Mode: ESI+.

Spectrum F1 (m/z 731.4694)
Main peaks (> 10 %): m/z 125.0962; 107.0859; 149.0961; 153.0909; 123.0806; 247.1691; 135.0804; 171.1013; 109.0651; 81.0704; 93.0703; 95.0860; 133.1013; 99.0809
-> Ion formula C42H67O10+; adduct and structure open. A better scan would help confirm this. Estimated probability 0.91. It comes off at 780 s.
Peak formulas, by exact mass: 81.0704 = C6H9+ | 93.0703 = C7H9+ | 95.0860 = C7H11+ | 99.0809 = C6H11O+ | 107.0859 = C8H11+ | 109.0651 = C7H9O+ | 123.0806 = C8H11O+ | 125.0962 = C8H13O+ | 133.1013 = C10H13+ | 135.0804 = C9H11O+ | 149.0961 = C10H13O+ | 153.0909 = C9H13O2+ | 171.1013 = C9H15O3+ | 247.1691 = C16H23O2+

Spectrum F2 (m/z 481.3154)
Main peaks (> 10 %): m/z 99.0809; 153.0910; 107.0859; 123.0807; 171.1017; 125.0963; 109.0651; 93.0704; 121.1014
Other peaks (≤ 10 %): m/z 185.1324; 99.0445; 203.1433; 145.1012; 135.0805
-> Tentative composition C27H45O7+. Estimated probability 0.79. It comes off at 790 s.
Peak formulas, by exact mass: 93.0704 = C7H9+ | 99.0445 = C5H7O2+ | 99.0809 = C6H11O+ | 107.0859 = C8H11+ | 109.0651 = C7H9O+ | 121.1014 = C9H13+ | 123.0807 = C8H11O+ | 125.0963 = C8H13O+ | 135.0805 = C9H11O+ | 145.1012 = C11H13+ | 153.0910 = C9H13O2+ | 171.1017 = C9H15O3+ | 185.1324 = C14H17+ | 203.1433 = C14H19O+

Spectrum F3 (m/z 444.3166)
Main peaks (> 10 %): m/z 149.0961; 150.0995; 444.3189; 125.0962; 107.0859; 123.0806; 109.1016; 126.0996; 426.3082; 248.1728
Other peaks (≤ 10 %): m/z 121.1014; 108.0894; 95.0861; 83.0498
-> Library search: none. Formula: undetermined. Small ions: 149.0961 C10H13O+, 125.0962 C8H13O+, 123.0806 C8H11O+, 121.1014 C9H13+, 109.1016 C8H13+, 107.0859 C8H11+, 95.0861 C7H11+, 83.0498 C5H7O+. It comes off at 787 s.

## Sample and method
Mass spectrometer: Q Exactive
Study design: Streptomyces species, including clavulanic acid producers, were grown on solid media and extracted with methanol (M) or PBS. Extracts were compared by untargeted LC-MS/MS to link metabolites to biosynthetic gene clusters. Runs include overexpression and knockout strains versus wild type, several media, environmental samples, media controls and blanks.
Sample metadata: extract: methanol; run type: medium control; medium: YMS
Project: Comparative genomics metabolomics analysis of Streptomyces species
